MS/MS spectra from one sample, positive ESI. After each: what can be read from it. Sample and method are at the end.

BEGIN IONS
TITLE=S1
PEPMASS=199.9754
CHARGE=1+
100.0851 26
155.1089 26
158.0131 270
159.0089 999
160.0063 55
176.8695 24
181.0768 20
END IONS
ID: Likely inorganic or metal-containing ion. A better scan would help confirm this. Confidence 0.78. The spectrum may be mixed. It comes off at 1108 s. Collision energy 35.

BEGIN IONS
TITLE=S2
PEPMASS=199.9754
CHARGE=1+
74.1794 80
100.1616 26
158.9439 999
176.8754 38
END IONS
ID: Likely inorganic or metal-containing ion. A better scan would help confirm this. Confidence 0.78. The spectrum may be mixed. It comes off at 1111 s. Collision energy 35.

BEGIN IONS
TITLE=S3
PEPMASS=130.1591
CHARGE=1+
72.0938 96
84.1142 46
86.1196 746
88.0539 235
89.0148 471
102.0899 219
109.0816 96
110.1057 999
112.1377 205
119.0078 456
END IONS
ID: Best ion formula, uncertain: C8H20N+. A better scan would help confirm this. Some main peaks are unassigned, so the spectrum may be mixed. It comes off at 1174 s. Collision energy 35.

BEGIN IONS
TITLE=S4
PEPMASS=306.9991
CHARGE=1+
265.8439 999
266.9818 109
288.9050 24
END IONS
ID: Likely inorganic or metal-containing ion. Confidence 0.65. It comes off at 1204 s. Collision energy 35.

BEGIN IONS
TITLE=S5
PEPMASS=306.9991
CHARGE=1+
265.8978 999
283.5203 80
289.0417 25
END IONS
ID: Likely inorganic or metal-containing ion. A better scan would help confirm this. Confidence 0.78. It comes off at 1231 s. Collision energy 35.

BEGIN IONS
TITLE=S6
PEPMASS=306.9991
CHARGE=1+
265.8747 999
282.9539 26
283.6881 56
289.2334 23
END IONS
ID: Likely inorganic or metal-containing ion. A better scan would help confirm this. Confidence 0.78. It comes off at 1236 s. Collision energy 35.

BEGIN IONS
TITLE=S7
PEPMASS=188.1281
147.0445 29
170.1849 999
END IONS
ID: Best ion formula, uncertain: C9H18NO3+. A better scan would help confirm this. Some main peaks are unassigned, so the spectrum may be mixed. It comes off at 1313 s. Collision energy 35.

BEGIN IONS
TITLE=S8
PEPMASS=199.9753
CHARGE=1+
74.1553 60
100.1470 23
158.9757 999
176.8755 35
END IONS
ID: Likely inorganic or metal-containing ion. A better scan would help confirm this. Confidence 0.78. The spectrum may be mixed. It comes off at 1522 s. Collision energy 35.

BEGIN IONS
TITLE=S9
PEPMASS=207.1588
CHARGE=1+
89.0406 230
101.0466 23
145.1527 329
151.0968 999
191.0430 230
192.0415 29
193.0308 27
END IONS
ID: Best ion formula, uncertain: C10H23O4+. A better scan would help confirm this. Confidence 0.70. It comes off at 1627 s. Collision energy 35.
Annotated peaks: 151.0968 C6H15O4+ (C4H8 lost)
Structure candidates for C10H22O4 [M+H]+, most likely first: Triethylene glycol monobutyl ether, CCCCOCCOCCOCCO 7%; 1-tert-butylperoxy-3-propoxypropan-2-ol, CCCOCC(O)COOC(C)(C)C 3%; not listed 90%

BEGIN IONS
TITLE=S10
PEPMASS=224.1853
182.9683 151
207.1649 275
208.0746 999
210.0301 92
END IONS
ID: Best ion formula, uncertain: C10H26NO4+. Another ion of the same compound would help confirm this. Some main peaks are unassigned, so the spectrum may be mixed. The spectrum may be mixed. It comes off at 1628 s. Collision energy 35.

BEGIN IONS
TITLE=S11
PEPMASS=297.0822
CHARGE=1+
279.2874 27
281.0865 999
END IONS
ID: Likely siloxane background ion. A better scan would help confirm this. Confidence 0.93. It comes off at 1808 s. Collision energy 35.

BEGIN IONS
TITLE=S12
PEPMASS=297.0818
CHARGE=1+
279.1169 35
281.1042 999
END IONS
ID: Likely siloxane background ion. A better scan would help confirm this. Confidence 0.93. It comes off at 1818 s. Collision energy 35.

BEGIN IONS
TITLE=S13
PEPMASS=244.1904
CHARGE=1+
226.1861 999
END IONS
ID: Composition C13H26NO3+; not identified further. A better scan would help confirm this. Some main peaks are unassigned, so the spectrum may be mixed. It comes off at 1895 s. Collision energy 35.

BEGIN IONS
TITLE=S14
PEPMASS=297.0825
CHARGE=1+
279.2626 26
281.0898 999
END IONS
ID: Likely siloxane background ion. A better scan would help confirm this. Confidence 0.93. It comes off at 1967 s. Collision energy 35.

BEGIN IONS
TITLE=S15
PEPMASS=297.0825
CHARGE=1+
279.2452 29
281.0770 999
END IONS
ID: Likely siloxane background ion. A better scan would help confirm this. Confidence 0.93. It comes off at 1969 s. Collision energy 35.

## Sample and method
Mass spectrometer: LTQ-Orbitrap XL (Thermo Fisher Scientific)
Sample metadata: blank or medium control
Dataset: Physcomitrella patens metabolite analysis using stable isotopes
